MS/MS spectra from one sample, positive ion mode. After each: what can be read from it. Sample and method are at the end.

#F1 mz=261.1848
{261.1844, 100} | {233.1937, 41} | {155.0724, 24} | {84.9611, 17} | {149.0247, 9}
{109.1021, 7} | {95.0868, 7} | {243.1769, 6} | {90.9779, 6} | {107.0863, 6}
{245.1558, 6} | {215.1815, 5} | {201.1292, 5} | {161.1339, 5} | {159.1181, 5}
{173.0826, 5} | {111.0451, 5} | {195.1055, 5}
Main product ions: 109.1021 C8H13+, 95.0868 C7H11+. Best ion formula, uncertain: C17H25O2+. Elutes at 5.5 min.

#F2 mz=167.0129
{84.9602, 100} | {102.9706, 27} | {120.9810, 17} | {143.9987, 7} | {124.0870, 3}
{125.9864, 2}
Reads as inorganic or metal-containing ion. Elutes at 5.5 min.

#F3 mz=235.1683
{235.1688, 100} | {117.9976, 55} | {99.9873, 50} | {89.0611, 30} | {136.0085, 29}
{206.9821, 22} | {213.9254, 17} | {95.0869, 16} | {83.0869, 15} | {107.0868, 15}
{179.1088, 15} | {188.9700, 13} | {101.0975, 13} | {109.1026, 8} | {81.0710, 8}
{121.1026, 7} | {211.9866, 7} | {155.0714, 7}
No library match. No formula scored well. Small ions: 81.0710 C6H9+. Elutes at 5.5 min.

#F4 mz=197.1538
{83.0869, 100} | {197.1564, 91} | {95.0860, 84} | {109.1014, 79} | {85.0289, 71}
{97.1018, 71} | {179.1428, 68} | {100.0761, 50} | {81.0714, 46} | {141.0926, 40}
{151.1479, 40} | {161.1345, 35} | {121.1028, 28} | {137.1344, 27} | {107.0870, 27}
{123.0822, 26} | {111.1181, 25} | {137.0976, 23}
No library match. No formula scored well. Precursor loses H2O to 179.1428, 2 H2O to 161.1345, CH2O2 to 151.1479, C4H8 to 141.0926. Small ions: 151.1479 C11H19+, 109.1014 C8H13+, 97.1018 C7H13+, 95.0860 C7H11+, 85.0289 C4H5O2+. Elutes at 5.5 min.

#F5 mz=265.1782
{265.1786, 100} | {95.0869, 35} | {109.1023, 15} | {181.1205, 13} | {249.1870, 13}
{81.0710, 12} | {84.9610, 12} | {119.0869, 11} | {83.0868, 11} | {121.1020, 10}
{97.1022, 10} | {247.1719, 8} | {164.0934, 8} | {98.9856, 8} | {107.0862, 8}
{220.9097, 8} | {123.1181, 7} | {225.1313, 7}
Best ion formula, uncertain: C14H26NaO3+. This ion alone may not settle the call. Elutes at 5.5 min.

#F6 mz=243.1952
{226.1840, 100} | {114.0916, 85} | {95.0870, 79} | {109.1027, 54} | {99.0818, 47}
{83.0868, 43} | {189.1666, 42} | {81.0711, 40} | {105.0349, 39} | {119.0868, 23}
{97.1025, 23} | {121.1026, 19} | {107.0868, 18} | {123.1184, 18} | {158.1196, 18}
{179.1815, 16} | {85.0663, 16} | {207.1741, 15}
Best ion formula, uncertain: C14H27O3+. The call may need more than this one scan. Elutes at 5.5 min.

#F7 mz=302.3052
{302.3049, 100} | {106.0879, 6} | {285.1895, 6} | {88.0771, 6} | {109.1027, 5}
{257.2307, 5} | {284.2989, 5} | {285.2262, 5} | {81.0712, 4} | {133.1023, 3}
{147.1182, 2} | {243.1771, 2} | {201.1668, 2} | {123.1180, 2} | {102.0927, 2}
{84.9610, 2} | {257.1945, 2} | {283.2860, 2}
Best ion formula, uncertain: C18H40NO2+. Elutes at 5.6 min.

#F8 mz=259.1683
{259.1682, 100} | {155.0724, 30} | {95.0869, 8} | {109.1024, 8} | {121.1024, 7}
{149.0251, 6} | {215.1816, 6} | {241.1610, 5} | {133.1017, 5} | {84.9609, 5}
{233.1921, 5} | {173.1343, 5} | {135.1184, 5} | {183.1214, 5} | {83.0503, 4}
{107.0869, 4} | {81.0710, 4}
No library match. No formula scored well. Small ions: 133.1017 C10H13+, 121.1024 C9H13+, 81.0710 C6H9+. Elutes at 5.6 min.

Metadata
Sample origin: Homo sapiens
Instrument: Q Exactive
Study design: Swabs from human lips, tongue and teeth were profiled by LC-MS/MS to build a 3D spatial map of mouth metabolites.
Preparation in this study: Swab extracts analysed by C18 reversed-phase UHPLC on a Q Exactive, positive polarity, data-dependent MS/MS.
Material: mouth swab
Method: C18 RP-UHPLC, Q Exactive, positive mode
Title: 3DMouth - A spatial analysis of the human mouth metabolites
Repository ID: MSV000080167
